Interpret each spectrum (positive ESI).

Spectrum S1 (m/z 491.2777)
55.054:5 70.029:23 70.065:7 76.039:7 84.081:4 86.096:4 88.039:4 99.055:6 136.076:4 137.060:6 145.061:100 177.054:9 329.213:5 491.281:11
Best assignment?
Ranked ion formulas (unconfirmed): C23H43N2O7S+ 0.14. Low-mass fragments fit 145.061 C5H9N2O3+, 137.060 C8H9O2+, 99.055 C4H7N2O+, 76.039 C2H6NO2+, 70.065 C4H8N+, 70.029 C3H4NO+, 55.054 C4H7+. Observed at 4.5 min.

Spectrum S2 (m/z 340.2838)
55.054:13[C4H7+] 67.054:18[C5H7+] 69.070:15[C5H9+] 79.054:13[C6H7+] 81.033:15[C5H5O+] 81.070:22[C6H9+] 83.085:8[C6H11+] 93.070:15[C7H9+] 95.085:12[C7H11+] 105.070:9[C8H9+] 109.101:9[C8H13+] 151.111:22[C10H15O+] 277.216:100[C18H29O2+ (C2H9NO lost)] 295.226:14[C18H31O3+ (C2H7N lost)]
What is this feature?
C20H38NO3+; most likely C20H34O3 as [M+NH4]+. No structure assigned. Confidence 0.88. Observed at 7.2 min.

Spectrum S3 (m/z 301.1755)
67.054:5[C5H7+] 70.065:100[C4H8N+] 84.081:80[C5H10N+] 86.096:5[C5H12N+] 126.091:4[C7H12NO+] 128.070:12[C6H10NO2+] 130.086:17[C6H12NO2+] 156.102:37[C8H14NO2+] 184.097:31[C9H14NO3+] 196.169:45[C12H22NO+] 241.190:8 259.201:5 283.107:6 301.177:6[C14H25N2O5+ (precursor)]
Annotation?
C14H25N2O5+; most likely C14H24N2O5 as [M+H]+. No structure assigned. Class: Carboxylic acids and derivatives. A better scan would help confirm this. Confidence 0.89. Observed at 4.0 min.
Candidates for C14H24N2O5 [M+H]+, with the chance of each: CC(O)CC(=O)N1CCCC1C(=O)NC(C(=O)O)C(C)C (in silico), p=0.12; not listed, p=0.88

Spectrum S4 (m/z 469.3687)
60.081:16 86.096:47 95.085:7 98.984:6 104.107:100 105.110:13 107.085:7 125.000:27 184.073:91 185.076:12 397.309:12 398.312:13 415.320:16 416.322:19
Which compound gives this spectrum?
Low-mass fragments fit 107.085 C8H11+, 104.107 C5H14NO+, 95.085 C7H11+, 86.096 C5H12N+, 60.081 C3H10N+. Possible markers: 104.107 (choline). Observed at 6.6 min.

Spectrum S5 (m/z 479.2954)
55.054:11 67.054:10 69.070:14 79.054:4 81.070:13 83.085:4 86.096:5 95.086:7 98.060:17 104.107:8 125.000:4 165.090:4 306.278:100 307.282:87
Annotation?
Low-mass fragments fit 104.107 C5H14NO+, 98.060 C5H8NO+, 95.086 C7H11+, 86.096 C5H12N+, 81.070 C6H9+, 69.070 C5H9+, 67.054 C5H7+, 55.054 C4H7+. Observed at 7.7 min.

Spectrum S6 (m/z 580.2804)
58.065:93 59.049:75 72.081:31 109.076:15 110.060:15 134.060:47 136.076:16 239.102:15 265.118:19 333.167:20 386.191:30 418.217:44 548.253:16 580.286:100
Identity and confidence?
Low-mass fragments fit 136.076 C8H10NO+, 110.060 C6H8NO+, 109.076 C6H9N2+, 72.081 C4H10N+, 59.049 C3H7O+, 58.065 C3H8N+. Possible markers: 136.076 (tyrosine immonium). Observed at 1.1 min.

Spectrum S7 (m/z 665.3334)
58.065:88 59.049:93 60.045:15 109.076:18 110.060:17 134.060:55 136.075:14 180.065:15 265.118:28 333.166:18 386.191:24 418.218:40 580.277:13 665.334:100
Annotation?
Low-mass fragments fit 136.075 C8H10NO+, 110.060 C6H8NO+, 109.076 C6H9N2+, 60.045 C2H6NO+, 59.049 C3H7O+, 58.065 C3H8N+. Observed at 1.5 min.

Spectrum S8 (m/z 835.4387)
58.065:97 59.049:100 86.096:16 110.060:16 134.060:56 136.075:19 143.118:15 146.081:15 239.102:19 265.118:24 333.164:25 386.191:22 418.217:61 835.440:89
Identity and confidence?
Low-mass fragments fit 146.081 C6H12NO3+, 143.118 C7H15N2O+, 136.075 C8H10NO+, 110.060 C6H8NO+, 86.096 C5H12N+, 59.049 C3H7O+, 58.065 C3H8N+. Possible markers: 136.075 (tyrosine immonium), 86.096 (leucine or isoleucine immonium). Observed at 3.6 min.

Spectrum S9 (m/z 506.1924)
70.065:38[C4H8N+] 72.081:14[C4H10N+] 84.081:27[C5H10N+] 86.096:19[C5H12N+] 110.071:13[C5H8N3+] 116.071:13[C5H10NO2+] 119.073:83[C8H9N+•] 120.081:17[C8H10N+] 134.060:18[C8H8NO+] 136.075:37[C8H10NO+] 254.118:14[C16H16NO2+] 269.129:29[C16H17N2O2+] 315.133:100[C17H19N2O4+] 478.196:23[C26H28N3O6+ (CO lost)]
Annotation?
Ion formula probably C27H28N3O7+. Class: Carboxylic acids and derivatives. Confidence 0.76. Observed at 3.8 min.
Candidates for C27H27N3O7 [M+H]+, with the chance of each: NC1Cc2ccc(O)c(c2)Oc2ccc(cc2)CC(C(=O)O)NC(=O)C(Cc2ccc(O)cc2)NC1=O (in silico), p=0.12; not listed, p=0.88

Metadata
Species: Mus musculus
MS platform: Q Exactive
Preparation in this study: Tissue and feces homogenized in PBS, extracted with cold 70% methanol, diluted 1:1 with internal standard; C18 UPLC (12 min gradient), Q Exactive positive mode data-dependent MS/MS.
Extract: 70% methanol
Genotype: Baat knockout
Material: feces
Study: BAAT knockout mouse metabolome
